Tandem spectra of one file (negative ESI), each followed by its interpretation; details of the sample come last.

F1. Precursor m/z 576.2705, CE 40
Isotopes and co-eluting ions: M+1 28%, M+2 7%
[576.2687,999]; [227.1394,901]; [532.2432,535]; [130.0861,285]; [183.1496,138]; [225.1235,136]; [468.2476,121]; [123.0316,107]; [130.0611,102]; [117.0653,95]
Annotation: Fragments with one fitting formula: 117.0653 C4H9N2O2-. No formula scored well. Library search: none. Elutes at 179 s.

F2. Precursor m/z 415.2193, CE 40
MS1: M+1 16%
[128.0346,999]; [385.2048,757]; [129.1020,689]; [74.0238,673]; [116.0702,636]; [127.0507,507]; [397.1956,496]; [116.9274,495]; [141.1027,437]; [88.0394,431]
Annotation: Neutral losses: CH2O to 385.2048. Fragments with one fitting formula: 128.0346 C5H6NO3-, 116.0702 C5H10NO2-, 88.0394 C3H6NO2-, 74.0238 C2H4NO2-. Possible markers: 74.0238 (glycinate). No formula scored well. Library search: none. Elutes at 180 s.

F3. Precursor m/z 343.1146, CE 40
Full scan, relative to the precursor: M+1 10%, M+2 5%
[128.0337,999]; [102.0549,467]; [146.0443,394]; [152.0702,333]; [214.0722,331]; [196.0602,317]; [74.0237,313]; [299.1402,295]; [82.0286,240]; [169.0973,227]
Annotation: Neutral losses: C5H7NO3 to 214.0722. Tentative formulas, best first: C14H19N2O8- 0.61. Top candidate: [M-H]- of C14H20N2O8. Assuming C14H19N2O8-: peaks explained: 196.0602 C9H10NO4-, 169.0973 C8H13N2O2-, 152.0702 C8H10NO2-, 146.0443 C5H8NO4-, 128.0337 C5H6NO3-, 102.0549 C4H8NO2-, 82.0286 C4H4NO-, 74.0237 C2H4NO2-. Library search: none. Elutes at 180 s.

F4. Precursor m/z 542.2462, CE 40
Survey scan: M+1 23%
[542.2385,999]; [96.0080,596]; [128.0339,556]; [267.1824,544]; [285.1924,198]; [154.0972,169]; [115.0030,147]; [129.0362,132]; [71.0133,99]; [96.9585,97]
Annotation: Fragments with one fitting formula: 128.0339 C5H6NO3-, 115.0030 C4H3O4-, 96.0080 C4H2NO2-, 71.0133 C3H3O2-. No formula scored well. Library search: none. Elutes at 180 s.

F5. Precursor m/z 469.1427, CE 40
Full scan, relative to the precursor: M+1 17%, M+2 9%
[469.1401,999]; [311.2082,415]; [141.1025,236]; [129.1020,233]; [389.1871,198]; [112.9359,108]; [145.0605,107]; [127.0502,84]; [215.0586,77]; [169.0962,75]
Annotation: No formula scored well. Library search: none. Elutes at 180 s.

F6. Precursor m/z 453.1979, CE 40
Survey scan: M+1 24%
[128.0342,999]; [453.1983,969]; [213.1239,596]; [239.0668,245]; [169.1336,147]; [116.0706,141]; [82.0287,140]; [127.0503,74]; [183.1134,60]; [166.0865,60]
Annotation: Probably not a sample metabolite as such: magnesium adduct ion, MgC18H36NO8Cl-. (p = 0.52). Elutes at 181 s.

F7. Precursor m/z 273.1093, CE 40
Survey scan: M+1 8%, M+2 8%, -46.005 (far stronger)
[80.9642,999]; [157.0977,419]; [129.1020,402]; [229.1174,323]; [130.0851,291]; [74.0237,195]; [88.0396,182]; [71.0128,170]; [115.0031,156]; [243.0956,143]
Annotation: Neutral losses: CH2O to 243.0956, CO2 to 229.1174. Fragments with one fitting formula: 115.0031 C4H3O4-, 88.0396 C3H6NO2-, 74.0237 C2H4NO2-, 71.0128 C3H3O2-. Possible markers: 74.0237 (glycinate). No formula scored well. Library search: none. Elutes at 181 s.

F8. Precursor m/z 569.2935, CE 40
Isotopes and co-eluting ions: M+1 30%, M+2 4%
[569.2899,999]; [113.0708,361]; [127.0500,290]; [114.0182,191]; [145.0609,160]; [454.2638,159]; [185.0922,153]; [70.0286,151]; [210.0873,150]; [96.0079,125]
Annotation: Fragments with one fitting formula: 114.0182 C4H4NO3-, 113.0708 C5H9N2O-, 70.0286 C3H4NO-. Tentative formulas, best first: C24H45N2O13- 0.09. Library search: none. Elutes at 179 s.
